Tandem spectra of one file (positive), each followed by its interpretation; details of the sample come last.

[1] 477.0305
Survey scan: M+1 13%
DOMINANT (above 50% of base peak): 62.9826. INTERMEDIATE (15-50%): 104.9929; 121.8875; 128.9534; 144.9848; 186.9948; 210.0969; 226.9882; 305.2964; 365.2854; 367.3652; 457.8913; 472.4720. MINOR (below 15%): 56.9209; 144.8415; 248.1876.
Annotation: Reads as inorganic or metal-containing ion. Eluted at 0.4 min.

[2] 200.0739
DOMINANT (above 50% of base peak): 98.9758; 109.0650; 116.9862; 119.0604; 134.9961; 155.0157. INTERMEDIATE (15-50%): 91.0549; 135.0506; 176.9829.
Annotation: The ion is C9H14NO2S+. Much of the strong signal is not assigned to this ion. The spectrum may be mixed. Eluted at 0.4 min.

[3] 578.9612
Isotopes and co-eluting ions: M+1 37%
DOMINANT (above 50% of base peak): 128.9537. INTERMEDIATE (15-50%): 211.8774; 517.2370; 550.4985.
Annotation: Reads as inorganic or metal-containing ion. This scan alone may not settle the call. Eluted at 0.5 min.

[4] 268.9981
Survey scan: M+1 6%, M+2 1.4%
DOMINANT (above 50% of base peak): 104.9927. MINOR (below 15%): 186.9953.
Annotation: Likely salt cluster ion: C6H9O6Na4+. Eluted at 0.5 min.

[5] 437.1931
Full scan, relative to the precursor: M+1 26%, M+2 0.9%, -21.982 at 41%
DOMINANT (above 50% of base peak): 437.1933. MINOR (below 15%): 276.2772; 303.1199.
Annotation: The ion is C24H30NaO6+. This scan alone may not settle the call. Eluted at 0.5 min.
Candidates for C24H30O6 [M+Na]+, with the chance of each: Eplerenone, COC(=O)C1CC2=CC(=O)CCC2(C)C23OC2CC2(C)C(CCC24CCC(=O)O4)C13 (0.09); CCc1ccc(C2OC3COC(c4ccc(CC)cc4)OC3C(C(O)CO)O2)cc1 (0.03); Dimethyldibenzylidene sorbitol, Cc1ccc(C2OC3COC(c4ccc(C)c(C)c4)OC3C(C(O)CO)O2)cc1C (0.03); not listed (0.85)
Fragment ions: 437.1933 C24H30NaO6+ precursor; 303.1199 C15H20NaO5+ (loss of C9H10O)

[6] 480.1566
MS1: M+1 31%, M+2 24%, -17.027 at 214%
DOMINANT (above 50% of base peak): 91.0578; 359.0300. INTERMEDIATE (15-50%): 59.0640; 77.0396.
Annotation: Reads as siloxane background ion. This scan alone may not settle the call. Eluted at 0.5 min.

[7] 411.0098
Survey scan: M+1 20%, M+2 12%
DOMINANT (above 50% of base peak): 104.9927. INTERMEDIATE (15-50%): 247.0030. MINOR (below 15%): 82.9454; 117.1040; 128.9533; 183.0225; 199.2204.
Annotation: Ranked ion formulas (unconfirmed): C10H13N4O10P2+ (score 0.66, explains 73%). If right, neutral C10H12N4O10P2, [M+H]+. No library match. Eluted at 0.5 min.

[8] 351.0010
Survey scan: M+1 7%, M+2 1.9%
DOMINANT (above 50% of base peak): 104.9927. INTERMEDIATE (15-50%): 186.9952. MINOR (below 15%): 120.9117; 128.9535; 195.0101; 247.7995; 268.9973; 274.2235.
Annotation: Likely salt cluster ion: C8H12O8Na5+. Eluted at 0.5 min.

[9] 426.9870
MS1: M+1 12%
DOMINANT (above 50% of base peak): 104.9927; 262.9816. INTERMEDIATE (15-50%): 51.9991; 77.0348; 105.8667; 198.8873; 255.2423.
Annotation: Reads as inorganic or metal-containing ion. This scan alone may not settle the call. Eluted at 0.5 min.

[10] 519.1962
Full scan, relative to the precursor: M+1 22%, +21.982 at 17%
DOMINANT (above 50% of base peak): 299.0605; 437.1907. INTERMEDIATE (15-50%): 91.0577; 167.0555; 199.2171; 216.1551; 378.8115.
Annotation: Reads as siloxane background ion. Eluted at 0.5 min.

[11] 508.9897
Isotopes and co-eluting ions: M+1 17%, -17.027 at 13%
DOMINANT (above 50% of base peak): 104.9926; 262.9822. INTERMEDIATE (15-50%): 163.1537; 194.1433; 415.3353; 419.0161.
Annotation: Reads as inorganic or metal-containing ion. This scan alone may not settle the call. Eluted at 0.5 min.

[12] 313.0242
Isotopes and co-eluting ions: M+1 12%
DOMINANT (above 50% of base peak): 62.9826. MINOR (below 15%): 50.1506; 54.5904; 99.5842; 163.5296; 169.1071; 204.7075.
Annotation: Reads as inorganic or metal-containing ion. This scan alone may not settle the call. Eluted at 0.5 min.

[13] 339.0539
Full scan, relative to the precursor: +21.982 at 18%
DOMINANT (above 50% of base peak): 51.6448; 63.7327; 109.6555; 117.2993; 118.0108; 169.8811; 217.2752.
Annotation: Reads as inorganic or metal-containing ion. This scan alone may not settle the call. Eluted at 0.5 min.

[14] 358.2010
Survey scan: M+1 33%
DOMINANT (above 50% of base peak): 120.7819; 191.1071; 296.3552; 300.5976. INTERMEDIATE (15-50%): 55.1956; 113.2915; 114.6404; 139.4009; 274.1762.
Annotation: The ion is C21H28NO4+. Much of the strong signal is not assigned to this ion. Eluted at 0.6 min.

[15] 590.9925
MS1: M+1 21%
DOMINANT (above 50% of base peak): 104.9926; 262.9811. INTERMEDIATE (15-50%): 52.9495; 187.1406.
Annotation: Reads as inorganic or metal-containing ion. This scan alone may not settle the call. Eluted at 0.6 min.

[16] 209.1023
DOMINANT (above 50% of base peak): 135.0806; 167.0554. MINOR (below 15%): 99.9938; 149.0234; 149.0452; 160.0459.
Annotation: Tentative composition C8H17O6+. The spectrum may be mixed. Eluted at 0.6 min.
Candidates for C8H16O6 [M+H]+, with the chance of each: propan-2-yl (2S,3R,4R)-2,3,4,5-tetrahydroxypentanoate, CC(C)OC(=O)C(O)C(O)C(O)CO (0.19); not listed (0.81)
Fragment ions: 167.0554 C5H11O6+ (loss of C3H6); 149.0452 C5H9O5+ (loss of C3H8O)

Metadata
Organism: Homo sapiens
Mass spectrometer: Thermo Scientific Q Exactive Orbitrap
Study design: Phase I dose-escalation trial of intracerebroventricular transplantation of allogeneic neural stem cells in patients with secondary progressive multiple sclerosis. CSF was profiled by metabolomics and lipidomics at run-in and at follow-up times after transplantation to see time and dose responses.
Sample: treatment: intracerebroventricular transplantation of allogeneic neural stem cells; clinical group: secondary progressive multiple sclerosis; material: cerebrospinal fluid; method: lipidomics positive mode; time: run-in end (before transplantation)
Title: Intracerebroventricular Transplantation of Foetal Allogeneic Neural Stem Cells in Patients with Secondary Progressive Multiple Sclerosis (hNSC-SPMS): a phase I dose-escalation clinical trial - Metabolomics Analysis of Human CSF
